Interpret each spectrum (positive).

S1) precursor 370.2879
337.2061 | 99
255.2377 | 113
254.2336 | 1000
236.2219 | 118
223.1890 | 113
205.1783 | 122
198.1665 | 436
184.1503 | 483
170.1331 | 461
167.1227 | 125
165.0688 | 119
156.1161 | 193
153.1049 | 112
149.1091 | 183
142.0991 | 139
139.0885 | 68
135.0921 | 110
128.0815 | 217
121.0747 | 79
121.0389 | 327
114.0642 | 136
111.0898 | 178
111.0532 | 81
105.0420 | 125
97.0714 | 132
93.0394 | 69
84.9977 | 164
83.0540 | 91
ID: Fragments with one fitting formula: 135.0921 C8H11N2+, 128.0815 C5H10N3O+. RT 204 s.

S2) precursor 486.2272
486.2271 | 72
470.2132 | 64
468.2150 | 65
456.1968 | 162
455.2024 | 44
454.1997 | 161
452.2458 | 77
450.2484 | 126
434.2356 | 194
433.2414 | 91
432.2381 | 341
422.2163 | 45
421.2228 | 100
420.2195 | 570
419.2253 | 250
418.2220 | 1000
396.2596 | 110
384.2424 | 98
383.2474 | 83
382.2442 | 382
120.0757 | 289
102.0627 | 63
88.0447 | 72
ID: Neutral losses: CH4O to 454.1997, HCl to 450.2484. RT 249 s.

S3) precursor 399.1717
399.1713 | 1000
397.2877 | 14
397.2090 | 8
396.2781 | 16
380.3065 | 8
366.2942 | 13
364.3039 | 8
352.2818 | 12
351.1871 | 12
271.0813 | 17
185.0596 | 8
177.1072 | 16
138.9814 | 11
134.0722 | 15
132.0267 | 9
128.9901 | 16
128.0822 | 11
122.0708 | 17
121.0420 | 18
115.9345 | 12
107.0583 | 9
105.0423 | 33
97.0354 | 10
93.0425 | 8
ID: Fragments with one fitting formula: 128.0822 C5H10N3O+, 122.0708 C6H8N3+. RT 225 s.

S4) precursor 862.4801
862.4803 | 1000 [C45H69N5NaO8S+ precursor]
860.5676 | 23
859.5640 | 65
858.5634 | 27
848.2436 | 26
842.5613 | 50
841.5548 | 117
840.5525 | 78
709.3452 | 31
708.4634 | 39
708.3429 | 71
707.4607 | 39
698.4780 | 35
697.4758 | 33
680.4683 | 24
679.4658 | 27
618.3873 | 28
594.2787 | 27
593.2768 | 70 [C30H42N4NaO5S+]
583.4167 | 23
582.4099 | 33
561.0677 | 36
281.2107 | 61 [C17H29O3+]
229.1414 | 44
228.1441 | 100
184.0234 | 24
144.0423 | 67 [C7H7NNaO+]
134.0716 | 38 [C7H8N3+]
ID: Best ion formula, uncertain: C45H69N5NaO8S+. A better scan would help confirm this. RT 213 s.

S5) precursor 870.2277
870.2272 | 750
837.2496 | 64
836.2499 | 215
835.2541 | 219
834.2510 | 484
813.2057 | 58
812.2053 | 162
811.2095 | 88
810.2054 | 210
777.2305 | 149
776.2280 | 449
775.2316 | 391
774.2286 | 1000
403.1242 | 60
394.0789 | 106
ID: Neutral losses: HCl to 834.2510, C2H4O2 to 810.2054. RT 212 s.

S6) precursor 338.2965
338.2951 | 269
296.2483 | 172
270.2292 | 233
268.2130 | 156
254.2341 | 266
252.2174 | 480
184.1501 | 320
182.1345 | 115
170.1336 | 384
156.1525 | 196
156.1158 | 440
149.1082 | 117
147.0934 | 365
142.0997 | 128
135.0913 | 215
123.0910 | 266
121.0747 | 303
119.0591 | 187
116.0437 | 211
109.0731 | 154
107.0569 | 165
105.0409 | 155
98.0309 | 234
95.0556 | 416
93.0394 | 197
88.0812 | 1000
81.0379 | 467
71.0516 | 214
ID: Neutral losses: C3H6 to 296.2483. Fragments with one fitting formula: 135.0913 C8H11N2+. RT 189 s.

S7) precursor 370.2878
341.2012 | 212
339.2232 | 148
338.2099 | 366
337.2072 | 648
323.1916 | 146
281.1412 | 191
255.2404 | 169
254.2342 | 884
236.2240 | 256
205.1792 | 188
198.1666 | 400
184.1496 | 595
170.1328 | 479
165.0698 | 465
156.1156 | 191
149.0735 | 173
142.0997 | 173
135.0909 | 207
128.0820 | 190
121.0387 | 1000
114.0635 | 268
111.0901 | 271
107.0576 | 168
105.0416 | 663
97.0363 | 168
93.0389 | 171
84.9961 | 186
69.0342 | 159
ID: Fragments with one fitting formula: 128.0820 C5H10N3O+. RT 206 s.

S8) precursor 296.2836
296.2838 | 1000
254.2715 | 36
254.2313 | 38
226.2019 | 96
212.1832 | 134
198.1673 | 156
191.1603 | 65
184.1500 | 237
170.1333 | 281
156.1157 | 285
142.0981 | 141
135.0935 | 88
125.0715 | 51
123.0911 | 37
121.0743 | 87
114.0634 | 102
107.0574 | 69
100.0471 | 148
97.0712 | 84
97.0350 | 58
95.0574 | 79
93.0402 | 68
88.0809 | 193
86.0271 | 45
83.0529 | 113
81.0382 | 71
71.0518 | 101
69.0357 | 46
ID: Neutral losses: C2H2O to 254.2715. RT 261 s.

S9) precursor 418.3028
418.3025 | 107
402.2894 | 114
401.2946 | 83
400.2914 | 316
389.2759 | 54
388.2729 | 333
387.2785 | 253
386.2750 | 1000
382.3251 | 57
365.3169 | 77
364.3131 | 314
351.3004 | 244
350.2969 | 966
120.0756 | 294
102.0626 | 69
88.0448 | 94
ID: Neutral losses: H2O to 400.2914, CH4O to 386.2750. RT 266 s.

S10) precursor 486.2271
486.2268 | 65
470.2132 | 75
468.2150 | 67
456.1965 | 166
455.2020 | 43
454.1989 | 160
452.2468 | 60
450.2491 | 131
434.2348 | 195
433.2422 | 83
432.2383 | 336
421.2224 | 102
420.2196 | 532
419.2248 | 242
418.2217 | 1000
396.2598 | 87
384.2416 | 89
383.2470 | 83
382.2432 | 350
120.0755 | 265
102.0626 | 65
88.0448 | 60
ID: Neutral losses: CH4O to 454.1989, HCl to 450.2491. RT 248 s.

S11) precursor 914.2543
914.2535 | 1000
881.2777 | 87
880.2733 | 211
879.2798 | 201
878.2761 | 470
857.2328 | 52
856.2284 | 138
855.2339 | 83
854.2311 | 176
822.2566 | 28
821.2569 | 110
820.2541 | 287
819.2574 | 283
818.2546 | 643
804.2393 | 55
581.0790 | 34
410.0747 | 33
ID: Neutral losses: HCl to 878.2761, C2H4O2 to 854.2311. RT 186 s.

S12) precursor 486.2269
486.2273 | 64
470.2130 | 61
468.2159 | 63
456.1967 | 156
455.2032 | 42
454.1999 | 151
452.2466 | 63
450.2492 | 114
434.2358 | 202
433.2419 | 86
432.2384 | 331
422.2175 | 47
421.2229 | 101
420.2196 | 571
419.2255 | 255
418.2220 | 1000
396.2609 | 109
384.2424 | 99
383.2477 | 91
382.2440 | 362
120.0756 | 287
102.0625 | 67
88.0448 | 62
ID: Neutral losses: CH4O to 454.1999, HCl to 450.2492. RT 250 s.

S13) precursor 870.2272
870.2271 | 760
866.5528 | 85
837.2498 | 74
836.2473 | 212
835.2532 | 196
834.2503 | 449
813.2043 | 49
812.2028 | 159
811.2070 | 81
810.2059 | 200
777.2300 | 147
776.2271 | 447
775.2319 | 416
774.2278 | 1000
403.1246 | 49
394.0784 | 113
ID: Neutral losses: HCl to 834.2503, C2H4O2 to 810.2059. RT 214 s.

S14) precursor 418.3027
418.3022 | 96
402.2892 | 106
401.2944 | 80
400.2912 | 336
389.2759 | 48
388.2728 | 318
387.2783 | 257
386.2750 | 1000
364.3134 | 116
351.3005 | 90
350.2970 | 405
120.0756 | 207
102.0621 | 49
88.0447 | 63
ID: Neutral losses: H2O to 400.2912, CH4O to 386.2750. RT 263 s.

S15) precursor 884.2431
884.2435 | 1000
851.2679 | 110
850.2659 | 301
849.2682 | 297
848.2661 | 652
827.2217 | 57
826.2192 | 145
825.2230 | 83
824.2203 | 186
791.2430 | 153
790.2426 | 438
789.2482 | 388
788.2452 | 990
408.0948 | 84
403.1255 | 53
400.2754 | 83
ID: Neutral losses: HCl to 848.2661, C2H4O2 to 824.2203. RT 235 s.

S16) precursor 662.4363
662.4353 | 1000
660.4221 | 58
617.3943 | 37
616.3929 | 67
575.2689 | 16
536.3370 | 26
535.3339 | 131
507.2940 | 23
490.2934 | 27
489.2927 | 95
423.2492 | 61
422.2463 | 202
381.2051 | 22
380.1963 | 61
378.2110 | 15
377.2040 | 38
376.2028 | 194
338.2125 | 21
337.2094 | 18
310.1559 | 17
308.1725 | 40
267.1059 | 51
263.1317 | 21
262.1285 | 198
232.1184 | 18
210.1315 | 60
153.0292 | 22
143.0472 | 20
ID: Neutral losses: C2H6O to 616.3929. Fragments with one fitting formula: 153.0292 C6H5N2O3+. RT 249 s.

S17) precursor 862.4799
862.4799 | 1000 [C45H69N5NaO8S+ precursor]
860.5645 | 24
859.5622 | 61
858.5615 | 24
848.2427 | 34
842.5571 | 45
841.5549 | 105
840.5510 | 80
815.5370 | 21
788.2251 | 28
709.3450 | 27
708.4639 | 30
708.3417 | 67
707.4603 | 33
698.4797 | 28
697.4773 | 34
680.4680 | 20
594.2797 | 23
593.2764 | 68 [C30H42N4NaO5S+]
583.4097 | 21
582.4112 | 34
561.0695 | 31
281.2101 | 61
229.1427 | 35
228.1435 | 91 [C7H19N5NaO2+]
184.0236 | 23
144.0420 | 69 [C7H7NNaO+]
134.0719 | 26 [C7H8N3+]
ID: Best ion formula, uncertain: C45H69N5NaO8S+. A better scan would help confirm this. RT 211 s.

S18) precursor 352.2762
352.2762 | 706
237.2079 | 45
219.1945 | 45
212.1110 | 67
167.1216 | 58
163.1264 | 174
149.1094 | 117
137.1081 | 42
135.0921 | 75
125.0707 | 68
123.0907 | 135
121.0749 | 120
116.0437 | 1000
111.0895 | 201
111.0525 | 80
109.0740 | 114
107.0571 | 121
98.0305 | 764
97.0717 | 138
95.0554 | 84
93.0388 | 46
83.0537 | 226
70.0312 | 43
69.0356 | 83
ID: Fragments with one fitting formula: 135.0921 C8H11N2+, 125.0707 C6H9N2O+. RT 221 s.

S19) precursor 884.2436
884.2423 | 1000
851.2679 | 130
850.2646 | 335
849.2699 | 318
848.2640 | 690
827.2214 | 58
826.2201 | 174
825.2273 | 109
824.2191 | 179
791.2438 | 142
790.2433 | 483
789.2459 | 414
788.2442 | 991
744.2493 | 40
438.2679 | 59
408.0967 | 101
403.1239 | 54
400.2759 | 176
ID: Neutral losses: HCl to 848.2640, C2H4O2 to 824.2191. RT 237 s.

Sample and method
Organism: Lyngbya sp.
Instrument: impact HD
Setting: Puerto Rico
Material: cyanobacterial biomass
Extract: dichloromethane-methanol (2:1)
Dataset: Moorena bouillonii extracts
Keywords: Cyanobacterium, Moorena bouillonii
